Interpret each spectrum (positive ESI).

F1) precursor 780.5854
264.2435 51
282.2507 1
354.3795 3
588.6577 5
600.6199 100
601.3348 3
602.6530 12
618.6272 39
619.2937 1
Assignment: A weak lead: PE 40:3, C45H84NO8P, [M+H-H2O]+. Observed at 3736 s.

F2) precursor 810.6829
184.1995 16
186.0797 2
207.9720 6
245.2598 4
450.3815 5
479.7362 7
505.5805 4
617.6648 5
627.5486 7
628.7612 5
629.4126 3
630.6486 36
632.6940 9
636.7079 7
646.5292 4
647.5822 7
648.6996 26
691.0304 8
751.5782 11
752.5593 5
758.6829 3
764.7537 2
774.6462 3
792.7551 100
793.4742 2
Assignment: Tentative composition C48H92NO8+. This scan alone may not settle the call. Some main peaks are unassigned, so the spectrum may be mixed. Observed at 3672 s.

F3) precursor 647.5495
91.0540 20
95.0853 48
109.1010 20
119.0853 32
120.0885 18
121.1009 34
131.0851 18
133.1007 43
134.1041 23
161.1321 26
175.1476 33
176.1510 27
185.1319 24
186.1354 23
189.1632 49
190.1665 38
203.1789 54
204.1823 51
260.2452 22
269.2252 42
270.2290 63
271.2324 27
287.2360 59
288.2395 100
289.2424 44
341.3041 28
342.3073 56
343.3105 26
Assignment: By mass alone: 161.1321 C12H17+, 133.1007 C10H13+, 131.0851 C10H11+, 121.1009 C9H13+, 119.0853 C9H11+, 109.1010 C8H13+, 95.0853 C7H11+, 91.0540 C7H7+. Commonly read as 91.0540 (benzyl or tropylium), though other structures fit. Observed at 3698 s.

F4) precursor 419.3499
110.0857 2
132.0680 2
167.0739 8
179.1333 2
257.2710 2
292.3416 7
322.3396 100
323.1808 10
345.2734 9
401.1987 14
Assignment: Composition C27H47O3+; not identified further. This scan alone may not settle the call. Some main peaks are unassigned, so the spectrum may be mixed. Observed at 3727 s.

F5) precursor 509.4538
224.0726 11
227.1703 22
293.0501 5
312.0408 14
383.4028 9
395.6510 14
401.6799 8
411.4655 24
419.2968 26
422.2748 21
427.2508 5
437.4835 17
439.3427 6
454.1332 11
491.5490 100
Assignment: Tentative composition C32H61O4+. This scan alone may not settle the call. Some main peaks are unassigned, so the spectrum may be mixed. Observed at 3733 s.

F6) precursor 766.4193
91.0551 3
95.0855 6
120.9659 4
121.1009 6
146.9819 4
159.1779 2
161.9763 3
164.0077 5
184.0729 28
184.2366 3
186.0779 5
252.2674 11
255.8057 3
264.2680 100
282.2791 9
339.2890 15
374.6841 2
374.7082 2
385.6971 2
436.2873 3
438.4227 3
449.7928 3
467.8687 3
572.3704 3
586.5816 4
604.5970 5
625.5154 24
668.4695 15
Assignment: By mass alone: 121.1009 C9H13+, 95.0855 C7H11+. Observed at 3725 s.

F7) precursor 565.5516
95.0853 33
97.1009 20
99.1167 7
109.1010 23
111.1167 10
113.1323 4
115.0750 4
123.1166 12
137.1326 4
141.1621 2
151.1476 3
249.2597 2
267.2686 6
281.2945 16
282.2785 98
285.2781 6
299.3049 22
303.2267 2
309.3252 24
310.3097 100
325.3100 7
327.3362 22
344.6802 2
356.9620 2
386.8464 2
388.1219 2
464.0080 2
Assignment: By mass alone: 123.1166 C9H15+, 111.1167 C8H15+, 109.1010 C8H13+, 99.1167 C7H15+, 97.1009 C7H13+, 95.0853 C7H11+. Observed at 3683 s.

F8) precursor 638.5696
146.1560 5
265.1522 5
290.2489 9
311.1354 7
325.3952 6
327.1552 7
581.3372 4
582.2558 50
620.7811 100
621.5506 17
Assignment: Tentative composition C39H76NO5+. Some main peaks are unassigned, so the spectrum may be mixed. Observed at 3688 s.

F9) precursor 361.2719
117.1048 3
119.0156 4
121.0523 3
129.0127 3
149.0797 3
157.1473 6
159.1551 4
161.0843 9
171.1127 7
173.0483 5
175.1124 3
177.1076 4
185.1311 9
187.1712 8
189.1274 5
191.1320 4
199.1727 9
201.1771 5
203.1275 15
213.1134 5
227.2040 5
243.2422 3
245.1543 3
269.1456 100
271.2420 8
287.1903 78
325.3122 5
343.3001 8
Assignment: Tentative composition C23H37O3+. Some main peaks are unassigned, so the spectrum may be mixed. Observed at 3701 s.

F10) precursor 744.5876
266.2775 1
280.3451 2
301.2627 1
339.2592 5
353.2617 15
355.2996 5 C25H39O+
364.2668 18
367.2902 24
376.2579 2
378.2522 100
379.0687 1
381.3019 7
390.2444 21
392.2830 78
393.2490 1
406.2618 26 C24H39O3P+•
432.3765 2
489.0987 4
603.5578 10
710.9928 6
726.6709 40
Assignment: A weak lead: PE 37:0, C42H84NO8P, [M+H-H2O]+. This scan alone may not settle the call. Observed at 3680 s.

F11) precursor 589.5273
95.0856 5 C7H11+
97.1009 2
109.1013 3
121.0999 2
135.1183 1
151.1061 1
249.2567 2
263.2368 2
266.2839 100 C18H36N+
267.2870 22
340.3593 5
341.3557 2
472.2005 2
505.6515 2
Assignment: Tentative composition C37H69N2O3+. This ion alone may not settle the call. Observed at 3724 s.

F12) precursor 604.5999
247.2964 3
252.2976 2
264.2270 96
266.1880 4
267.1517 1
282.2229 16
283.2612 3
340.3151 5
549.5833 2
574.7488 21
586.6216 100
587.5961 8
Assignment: Tentative composition C40H78NO2+. This scan alone may not settle the call. Some main peaks are unassigned, so the spectrum may be mixed. Observed at 3668 s.

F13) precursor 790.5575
120.9659 2
124.9994 2
136.0985 1
145.0985 1
164.0074 2
184.0728 100 C5H15NO4P+
185.0764 16
186.0777 3
294.3144 31 C20H40N+
295.3180 23
606.5546 2
650.5226 4
695.3873 1
755.9213 1
773.4340 1
Assignment: C42H81NO10P+; most likely C42H80NO10P as [M+H]+. No structure assigned. This scan alone may not settle the call. Observed at 3717 s.

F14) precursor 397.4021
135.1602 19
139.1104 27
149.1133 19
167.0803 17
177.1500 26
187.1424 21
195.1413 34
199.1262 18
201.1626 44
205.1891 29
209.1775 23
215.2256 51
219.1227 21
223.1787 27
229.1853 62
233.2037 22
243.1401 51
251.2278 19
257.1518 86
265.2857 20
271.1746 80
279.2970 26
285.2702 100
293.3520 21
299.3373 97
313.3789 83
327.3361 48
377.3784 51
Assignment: Tentative composition C26H53O2+. Some main peaks are unassigned, so the spectrum may be mixed. Observed at 3667 s.

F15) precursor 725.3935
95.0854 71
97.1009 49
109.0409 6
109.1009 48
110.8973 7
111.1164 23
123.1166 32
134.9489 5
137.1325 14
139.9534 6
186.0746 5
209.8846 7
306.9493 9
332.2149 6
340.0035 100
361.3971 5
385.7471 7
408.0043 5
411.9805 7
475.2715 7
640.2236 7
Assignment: By mass alone: 137.1325 C10H17+, 123.1166 C9H15+, 111.1164 C8H15+, 109.1009 C8H13+, 97.1009 C7H13+, 95.0854 C7H11+. Observed at 3738 s.

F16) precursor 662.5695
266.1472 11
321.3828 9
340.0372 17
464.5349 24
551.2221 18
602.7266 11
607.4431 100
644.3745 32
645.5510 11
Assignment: Composition C41H76NO5+; not identified further. This scan alone may not settle the call. Observed at 3712 s.

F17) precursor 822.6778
264.2545 3
396.3748 2
630.6661 7
642.6670 100
643.3401 4
644.7030 11 C45H90N+
660.6516 44
661.3004 1
804.6981 2
822.6901 2 C49H92NO8+ precursor
Assignment: C49H92NO8+; most likely C49H91NO8 as [M+H]+. No structure assigned. This scan alone may not settle the call. Observed at 3694 s.

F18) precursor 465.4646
95.0854 16 C7H11+
97.1011 13 C7H13+
103.0752 3 C5H11O2+
109.1010 12 C8H13+
111.0803 2
111.1167 7 C8H15+
121.1009 3 C9H13+
123.1166 8 C9H15+
125.0958 3 C8H13O+
125.1323 3 C9H17+
135.1166 4 C10H15+
137.1322 4 C10H17+
139.1114 5 C9H15O+
149.1321 4 C11H17+
151.1478 2
153.1272 4 C10H17O+
163.1478 3 C12H19+
167.1428 3 C11H19O+
177.1635 2 C13H21+
181.1583 3 C12H21O+
191.1787 2
195.1742 2
271.2628 2
375.3977 2 C27H51+
391.3928 3 C27H51O+
393.4084 2 C27H53O+
411.4188 54 C27H55O2+
465.4656 100 C31H61O2+ precursor
Assignment: Tentative composition C31H61O2+. This ion alone may not settle the call. Observed at 3755 s.

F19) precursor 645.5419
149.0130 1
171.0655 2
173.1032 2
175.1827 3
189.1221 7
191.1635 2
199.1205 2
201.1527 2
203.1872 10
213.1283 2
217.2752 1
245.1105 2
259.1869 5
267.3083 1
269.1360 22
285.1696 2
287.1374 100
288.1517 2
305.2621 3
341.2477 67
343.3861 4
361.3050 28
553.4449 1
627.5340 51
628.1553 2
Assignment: Tentative composition C41H73O5+. This scan alone may not settle the call. Observed at 3690 s.

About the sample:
Species: Mus musculus
Acquired on: LTQ Orbitrap Velos
Preparation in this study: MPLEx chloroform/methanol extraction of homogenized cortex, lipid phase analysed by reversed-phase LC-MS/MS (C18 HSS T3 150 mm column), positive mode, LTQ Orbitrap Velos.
Extract: MPLEx chloroform/methanol, lipid phase
Treatment: mock (PBS)
Time: 2 days
Strain: C57BL/6J
Material: brain cortex
Method: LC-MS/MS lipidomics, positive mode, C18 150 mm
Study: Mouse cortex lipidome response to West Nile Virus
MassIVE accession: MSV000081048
